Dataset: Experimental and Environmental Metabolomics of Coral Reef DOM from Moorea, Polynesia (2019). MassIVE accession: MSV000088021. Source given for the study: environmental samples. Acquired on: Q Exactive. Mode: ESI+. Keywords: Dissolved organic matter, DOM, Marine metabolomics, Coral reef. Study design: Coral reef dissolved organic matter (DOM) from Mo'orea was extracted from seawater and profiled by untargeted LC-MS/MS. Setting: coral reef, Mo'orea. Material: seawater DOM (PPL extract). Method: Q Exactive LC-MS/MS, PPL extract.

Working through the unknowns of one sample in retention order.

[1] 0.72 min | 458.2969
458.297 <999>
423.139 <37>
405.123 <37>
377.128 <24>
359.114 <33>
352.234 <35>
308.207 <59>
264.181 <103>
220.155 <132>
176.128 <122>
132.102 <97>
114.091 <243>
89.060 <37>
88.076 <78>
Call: Best ion formula, uncertain: C20H44NO10+.
Peak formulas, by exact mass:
  458.297: C20H44NO10+ precursor
  352.234: C16H34NO7+ loss of C4H10O3
  308.207: C14H30NO6+ loss of C6H14O4
  264.181: C12H26NO5+ loss of C8H18O5
  220.155: C10H22NO4+
  176.128: C8H18NO3+
  132.102: C6H14NO2+
  114.091: C6H12NO+
  89.060: C4H9O2+
  88.076: C4H10NO+

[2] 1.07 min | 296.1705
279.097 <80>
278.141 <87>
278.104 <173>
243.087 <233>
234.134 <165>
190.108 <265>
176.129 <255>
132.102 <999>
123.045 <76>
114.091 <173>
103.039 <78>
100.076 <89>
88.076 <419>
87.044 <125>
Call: Ion C12H26NO7+, likely [M+H]+ of C12H25NO7; structure open.
Peak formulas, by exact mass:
  234.134: C10H20NO5+ loss of C2H6O2
  190.108: C8H16NO4+ loss of C4H10O3
  176.129: C8H18NO3+ loss of C4H8O4
  132.102: C6H14NO2+ loss of C6H12O5
  123.045: C7H7O2+ loss of C5H19NO5
  114.091: C6H12NO+ loss of C6H14O6
  103.039: C4H7O3+ loss of C8H19NO4
  100.076: C5H10NO+ loss of C7H16O6
  88.076: C4H10NO+
  87.044: C4H7O2+

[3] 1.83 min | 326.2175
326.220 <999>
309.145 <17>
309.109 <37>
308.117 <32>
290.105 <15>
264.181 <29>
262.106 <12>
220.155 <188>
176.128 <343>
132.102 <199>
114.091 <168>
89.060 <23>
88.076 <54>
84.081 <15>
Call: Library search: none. Candidate ion formulas, none certain: C14H32NO7+ (67% of fragment height). Assuming C14H32NO7+: fragments: 264.181 C12H26NO5+, 220.155 C10H22NO4+, 176.128 C8H18NO3+, 89.060 C4H9O2+.

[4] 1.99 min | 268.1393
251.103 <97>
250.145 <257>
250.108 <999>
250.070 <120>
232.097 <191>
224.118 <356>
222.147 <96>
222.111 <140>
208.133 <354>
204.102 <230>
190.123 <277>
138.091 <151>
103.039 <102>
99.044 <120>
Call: Best ion formula, uncertain: C10H22NO7+. This spectrum alone may not be enough to confirm it.

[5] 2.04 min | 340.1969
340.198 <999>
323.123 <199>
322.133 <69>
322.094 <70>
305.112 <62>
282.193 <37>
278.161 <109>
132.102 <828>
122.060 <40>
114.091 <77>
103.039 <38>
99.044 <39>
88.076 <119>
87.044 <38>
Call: Ion C14H30NO8+, likely [M+H]+ of C14H29NO8; structure open.
Peak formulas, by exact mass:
  340.198: C14H30NO8+ precursor
  278.161: C12H24NO6+ loss of C2H6O2
  132.102: C6H14NO2+
  122.060: C7H8NO+
  114.091: C6H12NO+
  103.039: C4H7O3+
  99.044: C5H7O2+
  88.076: C4H10NO+
  87.044: C4H7O2+

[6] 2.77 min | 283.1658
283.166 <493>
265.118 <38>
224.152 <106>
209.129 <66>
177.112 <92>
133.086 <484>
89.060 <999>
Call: Best ion formula, uncertain: C14H23N2O4+. Another ion of the same compound would help confirm this.
Peak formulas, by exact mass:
  283.166: C14H23N2O4+ precursor
  224.152: C12H20N2O2+•
  209.129: C11H17N2O2+ loss of C3H6O2

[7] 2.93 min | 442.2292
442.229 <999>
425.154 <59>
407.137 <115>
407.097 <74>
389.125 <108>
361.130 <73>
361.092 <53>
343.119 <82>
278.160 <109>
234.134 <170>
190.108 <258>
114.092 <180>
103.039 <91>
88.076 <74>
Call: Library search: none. Candidate ion formulas, none certain: C18H36NO11+ (51% of fragment height). Fragments with one fitting formula: 114.092 C6H12NO+, 103.039 C4H7O3+, 88.076 C4H10NO+.

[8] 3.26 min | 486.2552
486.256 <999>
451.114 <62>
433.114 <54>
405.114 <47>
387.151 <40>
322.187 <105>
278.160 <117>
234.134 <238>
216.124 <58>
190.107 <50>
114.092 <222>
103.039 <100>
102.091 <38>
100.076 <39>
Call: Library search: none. Candidate ion formulas, none certain: C20H40NO12+ (63% of fragment height). Assuming C20H40NO12+: assigned ions: 322.187 C14H28NO7+, 278.160 C12H24NO6+, 234.134 C10H20NO5+, 216.124 C10H18NO4+, 190.107 C8H16NO4+, 103.039 C4H7O3+.

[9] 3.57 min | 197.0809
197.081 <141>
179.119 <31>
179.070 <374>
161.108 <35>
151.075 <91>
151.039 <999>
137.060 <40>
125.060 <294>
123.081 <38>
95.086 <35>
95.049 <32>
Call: Tentatively beta-Hydroxypropiovanillone, COc1cc(C(=O)CCO)ccc1O (C10H12O4, [M+H]+). Likely class: Organooxygen compounds.
Peak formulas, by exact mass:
  197.081: C10H13O4+ precursor
  179.070: C10H11O3+ loss of H2O
  151.075: C9H11O2+ loss of CH2O2
  151.039: C8H7O3+ loss of C2H6O
  137.060: C8H9O2+ loss of C2H4O2
  125.060: C7H9O2+ loss of C3H4O2
Chance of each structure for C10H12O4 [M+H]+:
  beta-Hydroxypropiovanillone, COc1cc(C(=O)CCO)ccc1O (0.57)
  3-hydroxy-1-(3-hydroxy-4-methoxyphenyl)propan-1-one, COc1ccc(C(=O)CCO)cc1O (0.03)
  none of these (0.40)

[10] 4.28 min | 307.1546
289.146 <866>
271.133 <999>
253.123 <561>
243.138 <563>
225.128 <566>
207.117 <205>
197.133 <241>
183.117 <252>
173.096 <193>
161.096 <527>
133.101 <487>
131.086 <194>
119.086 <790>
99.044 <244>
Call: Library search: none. Formula: undetermined. Neutral losses: 2 H2O to 271.133, 3 H2O to 253.123, CH2O2 + H2O to 243.138, C6H10O4 to 161.096. Fragments with one fitting formula: 133.101 C10H13+, 131.086 C10H11+, 119.086 C9H11+, 99.044 C5H7O2+.

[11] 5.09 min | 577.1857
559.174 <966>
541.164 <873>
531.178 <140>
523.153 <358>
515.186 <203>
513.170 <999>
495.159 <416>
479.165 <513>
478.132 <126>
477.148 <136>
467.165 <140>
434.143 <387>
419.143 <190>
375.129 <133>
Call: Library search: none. Candidate ion formulas, none certain: C27H33N2O10S+ (96% of fragment height). Top candidate: [M+H]+ of C27H32N2O10S. Assuming C27H33N2O10S+: peaks explained: 559.174 C27H31N2O9S+, 541.164 C27H29N2O8S+, 523.153 C27H27N2O7S+, 515.186 C26H31N2O7S+, 513.170 C26H29N2O7S+, 495.159 C26H27N2O6S+, 479.165 C26H27N2O5S+, 478.132 C26H24NO6S+, 477.148 C26H25N2O5S+, 467.165 C25H27N2O5S+, 434.143 C25H24NO4S+, 419.143 C24H23N2O3S+, 375.129 C16H23O10+. Neutral losses: H2O to 559.174, 2 H2O to 541.164, 3 H2O to 523.153, CH2O2 + H2O to 513.170.

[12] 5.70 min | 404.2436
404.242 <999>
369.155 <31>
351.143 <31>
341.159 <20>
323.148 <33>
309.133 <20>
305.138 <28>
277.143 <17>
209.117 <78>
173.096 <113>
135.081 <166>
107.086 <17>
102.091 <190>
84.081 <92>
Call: Ion C23H34NO5+, likely [M+H]+ of C23H33NO5; structure open.
Peak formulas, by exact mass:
  404.242: C23H34NO5+ precursor
  277.143: C16H21O4+ loss of C7H13NO
  209.117: C12H17O3+ loss of C11H17NO2
  173.096: C12H13O+
  135.081: C9H11O+
  107.086: C8H11+
  102.091: C5H12NO+
  84.081: C5H10N+
Chance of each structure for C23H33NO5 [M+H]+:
  CN(C)CC(O)COc1ccc(C(C)(C)c2ccc(OCC(O)CO)cc2)cc1 (in silico) (0.10)
  CCNCC(O)COc1ccc(C(C)(C)c2ccc(OCC(O)CO)cc2)cc1 (in silico) (0.09)
  none of these (0.81)

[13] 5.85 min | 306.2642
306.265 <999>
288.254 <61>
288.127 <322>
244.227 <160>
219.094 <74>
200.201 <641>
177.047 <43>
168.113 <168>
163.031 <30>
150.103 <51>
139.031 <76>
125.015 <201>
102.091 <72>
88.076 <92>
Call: Best ion formula, uncertain: C16H36NO4+.
Peak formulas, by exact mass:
  306.265: C16H36NO4+ precursor
  288.254: C16H34NO3+ loss of H2O
  244.227: C14H30NO2+ loss of C2H6O2
  200.201: C12H26NO+ loss of C4H10O3
  102.091: C5H12NO+
  88.076: C4H10NO+
Chance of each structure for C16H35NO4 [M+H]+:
  OCCCCCCCCCCN(CCO)CCOCCO (in silico) (0.11)
  none of these (0.89)

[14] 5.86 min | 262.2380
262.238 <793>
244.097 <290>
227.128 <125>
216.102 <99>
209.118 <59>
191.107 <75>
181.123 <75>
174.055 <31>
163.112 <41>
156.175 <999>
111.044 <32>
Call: Best ion formula, uncertain: C14H32NO3+. Another ion of the same compound would help confirm this.
Peak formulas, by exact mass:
  262.238: C14H32NO3+ precursor
  156.175: C10H22N+ loss of C4H10O3

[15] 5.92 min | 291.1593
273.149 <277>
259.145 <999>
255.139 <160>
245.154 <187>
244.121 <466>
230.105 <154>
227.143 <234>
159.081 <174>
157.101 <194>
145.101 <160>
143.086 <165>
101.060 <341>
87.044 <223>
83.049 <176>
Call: Ion C17H23O4+, likely [M+H]+ of C17H22O4; structure open.
Peak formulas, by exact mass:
  273.149: C17H21O3+ loss of H2O
  255.139: C17H19O2+ loss of 2 H2O
  245.154: C16H21O2+ loss of CH2O2
  227.143: C16H19O+ loss of CH2O2 + H2O
  159.081: C11H11O+ loss of C6H12O3
  157.101: C12H13+ loss of C5H10O4
  145.101: C11H13+ loss of C6H10O4
  143.086: C11H11+ loss of C6H12O4
  101.060: C5H9O2+ loss of C12H14O2
  87.044: C4H7O2+
  83.049: C5H7O+

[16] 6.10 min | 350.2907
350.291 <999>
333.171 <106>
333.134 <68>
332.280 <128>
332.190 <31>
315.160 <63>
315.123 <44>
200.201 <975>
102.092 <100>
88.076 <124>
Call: Best ion formula, uncertain: C18H40NO5+.
Peak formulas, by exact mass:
  350.291: C18H40NO5+ precursor
  332.280: C18H38NO4+ loss of H2O
  200.201: C12H26NO+ loss of C6H14O4
  102.092: C5H12NO+
  88.076: C4H10NO+

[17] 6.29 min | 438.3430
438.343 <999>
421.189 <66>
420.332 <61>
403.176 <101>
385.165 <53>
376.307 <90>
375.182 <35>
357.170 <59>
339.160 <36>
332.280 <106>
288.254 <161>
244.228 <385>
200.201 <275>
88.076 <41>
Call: Ion C22H48NO7+, likely [M+H]+ of C22H47NO7; structure open.
Peak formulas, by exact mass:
  438.343: C22H48NO7+ precursor
  420.332: C22H46NO6+ loss of H2O
  376.307: C20H42NO5+ loss of C2H6O2
  332.280: C18H38NO4+ loss of C4H10O3
  288.254: C16H34NO3+ loss of C6H14O4
  244.228: C14H30NO2+ loss of C8H18O5
  200.201: C12H26NO+
  88.076: C4H10NO+

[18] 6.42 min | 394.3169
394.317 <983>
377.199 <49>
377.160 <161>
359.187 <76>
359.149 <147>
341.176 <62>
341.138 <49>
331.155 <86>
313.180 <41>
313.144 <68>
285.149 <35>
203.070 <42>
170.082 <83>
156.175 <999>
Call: Best ion formula, uncertain: C20H44NO6+. This spectrum alone may not be enough to confirm it.
Peak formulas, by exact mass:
  394.317: C20H44NO6+ precursor
  170.082: C8H12NO3+
  156.175: C10H22N+

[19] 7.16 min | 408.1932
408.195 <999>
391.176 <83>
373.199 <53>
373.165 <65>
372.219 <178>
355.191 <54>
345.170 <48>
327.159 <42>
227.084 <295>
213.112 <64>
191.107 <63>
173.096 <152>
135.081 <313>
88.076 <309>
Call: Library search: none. Formula: undetermined. Fragments with one fitting formula: 135.081 C9H11O+, 88.076 C4H10NO+.

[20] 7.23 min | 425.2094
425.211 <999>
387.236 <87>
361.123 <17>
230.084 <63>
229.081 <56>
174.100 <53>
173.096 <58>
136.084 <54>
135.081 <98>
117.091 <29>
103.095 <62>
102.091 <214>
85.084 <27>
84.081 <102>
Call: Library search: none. Formula: undetermined. Fragments with one fitting formula: 135.081 C9H11O+, 117.091 C6H13O2+, 102.091 C5H12NO+, 84.081 C5H10N+. Possible markers: 84.081 (lysine or pipecolate immonium).

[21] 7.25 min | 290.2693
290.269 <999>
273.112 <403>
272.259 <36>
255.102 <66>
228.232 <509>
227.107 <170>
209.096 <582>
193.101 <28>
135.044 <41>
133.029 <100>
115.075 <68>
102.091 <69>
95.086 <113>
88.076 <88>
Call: Best ion formula, uncertain: C16H36NO3+. This scan alone may not settle the call.

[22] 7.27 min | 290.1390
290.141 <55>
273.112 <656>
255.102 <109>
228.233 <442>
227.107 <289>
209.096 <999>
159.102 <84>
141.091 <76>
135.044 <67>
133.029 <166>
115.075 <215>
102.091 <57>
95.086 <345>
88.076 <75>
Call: Ion C16H20NO4+, likely [M+NH4]+ of C16H16O4; structure open.
Peak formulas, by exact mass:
  290.141: C16H20NO4+ precursor
  273.112: C16H17O4+ loss of NH3
  255.102: C16H15O3+ loss of H2O + NH3
  227.107: C15H15O2+ loss of CH5NO2
  209.096: C15H13O+ loss of CH7NO3
  159.102: C8H15O3+ loss of C8H5NO
  141.091: C8H13O2+ loss of C8H7NO2
  135.044: C8H7O2+ loss of C8H13NO2
  133.029: C8H5O2+ loss of C8H15NO2
  115.075: C6H11O2+ loss of C10H9NO2
  95.086: C7H11+ loss of C9H9NO4

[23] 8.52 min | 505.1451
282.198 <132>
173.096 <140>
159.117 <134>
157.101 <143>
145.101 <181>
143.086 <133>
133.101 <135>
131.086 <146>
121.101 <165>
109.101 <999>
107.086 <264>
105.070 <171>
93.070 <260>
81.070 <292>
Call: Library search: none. Candidate ion formulas, none certain: C23H25N2O11+ (96% of fragment height). Fragments with one fitting formula: 159.117 C12H15+, 157.101 C12H13+, 145.101 C11H13+, 143.086 C11H11+, 133.101 C10H13+, 131.086 C10H11+, 121.101 C9H13+, 109.101 C8H13+, 107.086 C8H11+, 105.070 C8H9+, 93.070 C7H9+, 81.070 C6H9+.

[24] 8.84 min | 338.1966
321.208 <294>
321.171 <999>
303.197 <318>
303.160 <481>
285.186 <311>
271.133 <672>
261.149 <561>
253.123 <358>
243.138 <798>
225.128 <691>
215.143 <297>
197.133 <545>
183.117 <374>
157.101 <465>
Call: Ion C18H28NO5+, likely [M+NH4]+ of C18H24O5; structure open.
Peak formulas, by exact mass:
  303.160: C18H23O4+ loss of H2O + NH3
  271.133: C17H19O3+ loss of CH9NO2
  261.149: C16H21O3+ loss of C2H7NO2
  253.123: C17H17O2+ loss of CH11NO3
  243.138: C16H19O2+ loss of C2H9NO3
  225.128: C16H17O+ loss of C2H11NO4
  215.143: C15H19O+ loss of C3H9NO4
  197.133: C15H17+ loss of C3H11NO5
  183.117: C14H15+ loss of C4H13NO5
  157.101: C12H13+ loss of C6H15NO5

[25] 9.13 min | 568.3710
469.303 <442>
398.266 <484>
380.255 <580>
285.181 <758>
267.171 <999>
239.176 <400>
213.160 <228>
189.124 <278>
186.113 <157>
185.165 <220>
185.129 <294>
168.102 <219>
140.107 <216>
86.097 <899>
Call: Tentatively CCCCC1CC(=O)NCC(=O)NC(C(C)C)C(=O)NC(CC(C)C)C(=O)NC(C)C(=O)NC(C(C)C)C(=O)O1 or a related isomer (C28H49N5O7, [M+H]+). Likely class: Peptidomimetics.
Peak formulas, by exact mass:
  469.303: C23H41N4O6+ loss of C5H9NO
  398.266: C20H36N3O5+ loss of C8H14N2O2
  380.255: C20H34N3O4+ loss of C8H16N2O3
  285.181: C14H25N2O4+
  267.171: C14H23N2O3+
  239.176: C13H23N2O2+
  213.160: C11H21N2O2+
  189.124: C8H17N2O3+
  186.113: C9H16NO3+
  185.165: C10H21N2O+
  185.129: C9H17N2O2+
  168.102: C9H14NO2+
  140.107: C8H14NO+
  86.097: C5H12N+

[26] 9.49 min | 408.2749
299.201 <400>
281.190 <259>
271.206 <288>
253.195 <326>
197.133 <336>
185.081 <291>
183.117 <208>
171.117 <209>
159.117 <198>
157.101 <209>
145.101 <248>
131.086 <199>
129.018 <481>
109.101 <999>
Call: Ion C23H38NO5+, likely [M+NH4]+ of C23H34O5; structure open.
Peak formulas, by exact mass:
  299.201: C20H27O2+ loss of C3H11NO3
  281.190: C20H25O+ loss of C3H13NO4
  271.206: C19H27O+ loss of C4H11NO4
  197.133: C15H17+
  185.081: C9H13O4+
  183.117: C14H15+
  171.117: C13H15+
  159.117: C12H15+
  157.101: C12H13+
  145.101: C11H13+
  131.086: C10H11+
  129.018: C5H5O4+
  109.101: C8H13+

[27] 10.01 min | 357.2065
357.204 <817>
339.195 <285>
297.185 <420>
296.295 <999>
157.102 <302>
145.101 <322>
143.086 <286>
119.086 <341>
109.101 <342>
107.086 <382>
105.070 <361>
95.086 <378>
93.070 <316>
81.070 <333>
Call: Ion formula C22H29O4+; adduct and structure open.
Peak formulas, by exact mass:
  357.204: C22H29O4+ precursor
  297.185: C20H25O2+ loss of C2H4O2
  157.102: C12H13+
  145.101: C11H13+
  143.086: C11H11+
  119.086: C9H11+
  109.101: C8H13+
  107.086: C8H11+
  105.070: C8H9+
  95.086: C7H11+
  93.070: C7H9+
  81.070: C6H9+

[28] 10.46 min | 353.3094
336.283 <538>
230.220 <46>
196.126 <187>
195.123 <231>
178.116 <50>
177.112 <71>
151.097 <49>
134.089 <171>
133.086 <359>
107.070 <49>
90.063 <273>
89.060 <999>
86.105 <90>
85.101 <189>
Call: Ion C18H42NO5+, likely [M+NH4]+ of C18H38O5; structure open. Likely class: Organooxygen compounds. The selected precursor is its M+1 isotope peak.

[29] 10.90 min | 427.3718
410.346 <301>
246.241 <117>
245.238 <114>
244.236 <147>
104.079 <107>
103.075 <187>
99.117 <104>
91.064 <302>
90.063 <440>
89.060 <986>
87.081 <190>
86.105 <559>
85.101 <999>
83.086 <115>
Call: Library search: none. Formula: undetermined. Neutral losses: NH3 to 410.346. Fragments with one fitting formula: 103.075 C5H11O2+, 99.117 C7H15+, 89.060 C4H9O2+, 87.081 C5H11O+, 85.101 C6H13+, 83.086 C6H11+. Possible markers: 89.060 (polyethylene glycol unit).
